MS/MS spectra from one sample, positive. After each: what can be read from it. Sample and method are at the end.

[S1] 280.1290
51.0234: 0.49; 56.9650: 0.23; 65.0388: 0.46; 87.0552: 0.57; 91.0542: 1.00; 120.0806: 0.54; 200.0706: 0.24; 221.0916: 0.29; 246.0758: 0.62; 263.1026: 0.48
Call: [M+H]+ of C13H17N3O4; a weak lead is asparaginyl-phenylalanine, NC(=O)CC(N)C(=O)NC(Cc1ccccc1)C(=O)O or something close to it. Class: Carboxylic acids and derivatives. Confidence 0.66. Eluted at 263 s.
Structure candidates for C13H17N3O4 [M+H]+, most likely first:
- 0.66 asparaginyl-phenylalanine, NC(=O)CC(N)C(=O)NC(Cc1ccccc1)C(=O)O
- 0.34 something else

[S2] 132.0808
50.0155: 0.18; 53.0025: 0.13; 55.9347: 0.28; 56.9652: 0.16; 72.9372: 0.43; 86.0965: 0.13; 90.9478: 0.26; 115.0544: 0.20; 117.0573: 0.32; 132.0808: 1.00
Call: Ion formula C9H10N+; adduct and structure open. Eluted at 269 s.

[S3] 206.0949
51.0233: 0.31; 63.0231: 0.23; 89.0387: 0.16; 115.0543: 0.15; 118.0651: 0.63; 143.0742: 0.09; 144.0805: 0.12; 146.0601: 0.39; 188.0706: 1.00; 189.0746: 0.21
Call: Small ions: 118.0651 C8H8N+, 115.0543 C9H7+, 89.0387 C7H5+, 63.0231 C5H3+, 51.0233 C4H3+. Eluted at 270 s.

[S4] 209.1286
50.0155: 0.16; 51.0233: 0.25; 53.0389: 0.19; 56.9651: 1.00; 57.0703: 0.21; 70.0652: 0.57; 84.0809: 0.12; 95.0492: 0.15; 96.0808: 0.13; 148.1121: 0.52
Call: Small ions: 148.1121 C10H14N+, 70.0652 C4H8N+, 57.0703 C4H9+, 53.0389 C4H5+, 51.0233 C4H3+. Often a marker: 70.0652 (proline immonium); isomers are possible. Eluted at 272 s.

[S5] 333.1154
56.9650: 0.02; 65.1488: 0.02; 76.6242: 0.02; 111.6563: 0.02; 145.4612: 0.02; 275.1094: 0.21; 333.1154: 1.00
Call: Ion formula probably C12H22NaO9+. This scan alone may not settle the call. Confidence 0.86. Eluted at 281 s.

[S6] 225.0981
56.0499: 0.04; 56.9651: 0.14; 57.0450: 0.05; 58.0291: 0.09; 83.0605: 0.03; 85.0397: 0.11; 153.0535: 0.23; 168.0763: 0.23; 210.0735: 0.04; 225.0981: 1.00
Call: Tentatively Theacrine, Cn1c(=O)c2c(n(C)c1=O)n(C)c(=O)n2C (C9H12N4O3, [M+H]+). Class: Imidazopyrimidines. Confidence 0.70. Eluted at 291 s.
Structure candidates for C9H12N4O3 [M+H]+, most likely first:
- 0.70 Theacrine, Cn1c(=O)c2c(n(C)c1=O)n(C)c(=O)n2C
- 0.30 something else

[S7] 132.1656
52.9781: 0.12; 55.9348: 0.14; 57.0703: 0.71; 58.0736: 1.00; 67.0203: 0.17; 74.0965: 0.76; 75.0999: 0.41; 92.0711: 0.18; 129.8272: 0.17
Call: Unassigned. Eluted at 304 s.

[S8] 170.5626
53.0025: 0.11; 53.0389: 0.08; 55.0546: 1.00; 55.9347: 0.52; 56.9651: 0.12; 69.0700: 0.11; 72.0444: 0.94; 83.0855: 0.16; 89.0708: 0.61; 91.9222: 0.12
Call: No annotation. Eluted at 317 s.

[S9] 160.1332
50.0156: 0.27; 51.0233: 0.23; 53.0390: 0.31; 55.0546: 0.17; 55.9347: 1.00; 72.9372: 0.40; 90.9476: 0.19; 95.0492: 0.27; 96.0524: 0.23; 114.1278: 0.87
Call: Ion formula C8H18NO2+; adduct and structure open. Much of the strong signal is not assigned to this ion. Eluted at 333 s.

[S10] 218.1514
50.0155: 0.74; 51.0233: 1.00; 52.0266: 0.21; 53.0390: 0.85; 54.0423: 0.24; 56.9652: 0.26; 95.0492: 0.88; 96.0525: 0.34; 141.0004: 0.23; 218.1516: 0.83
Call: Ion C12H21NNaO+, likely [M+Na]+ of C12H21NO; structure open. Another ion of the same compound would help confirm this. Confidence 0.70. Eluted at 340 s.

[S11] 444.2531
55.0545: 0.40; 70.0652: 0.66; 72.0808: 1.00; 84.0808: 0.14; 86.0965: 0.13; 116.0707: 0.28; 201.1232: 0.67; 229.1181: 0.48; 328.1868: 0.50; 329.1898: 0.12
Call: Ion C20H35N4O7+, likely [M+H]+ of C20H34N4O7; structure open. What was isolated is the M+1 isotope of that ion. Confidence 0.92. Eluted at 349 s.

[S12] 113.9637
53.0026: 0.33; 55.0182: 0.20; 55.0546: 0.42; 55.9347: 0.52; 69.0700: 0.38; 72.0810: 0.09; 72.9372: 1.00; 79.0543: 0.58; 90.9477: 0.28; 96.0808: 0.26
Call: Reads as iron adduct ion (FeC2H4NO+). Confidence 0.93. Eluted at 368 s.

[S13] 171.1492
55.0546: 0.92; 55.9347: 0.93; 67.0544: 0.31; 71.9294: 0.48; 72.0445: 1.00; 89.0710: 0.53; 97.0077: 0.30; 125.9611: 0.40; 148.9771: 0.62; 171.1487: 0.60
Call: Ion C9H19N2O+, likely [M+H]+ of C9H18N2O; structure open. Eluted at 373 s.

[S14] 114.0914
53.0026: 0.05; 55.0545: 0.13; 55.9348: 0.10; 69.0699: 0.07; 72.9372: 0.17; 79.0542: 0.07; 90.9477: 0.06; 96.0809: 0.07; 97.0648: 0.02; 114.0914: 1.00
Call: Ion formula C6H12NO+; adduct and structure open. Confidence 1.00. Eluted at 376 s.

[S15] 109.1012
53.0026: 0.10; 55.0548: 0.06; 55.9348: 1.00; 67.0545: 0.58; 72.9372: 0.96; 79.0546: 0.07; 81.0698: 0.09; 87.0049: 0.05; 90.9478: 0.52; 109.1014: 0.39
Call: Ion formula C8H13+; adduct and structure open. Possibly formed in the source. Much of the strong signal is not assigned to this ion. Eluted at 389 s.

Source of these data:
Organism or sample type: Homo sapiens
Mass spectrometer: Q Exactive
Clinical group: first episode psychosis
Material: plasma
Title: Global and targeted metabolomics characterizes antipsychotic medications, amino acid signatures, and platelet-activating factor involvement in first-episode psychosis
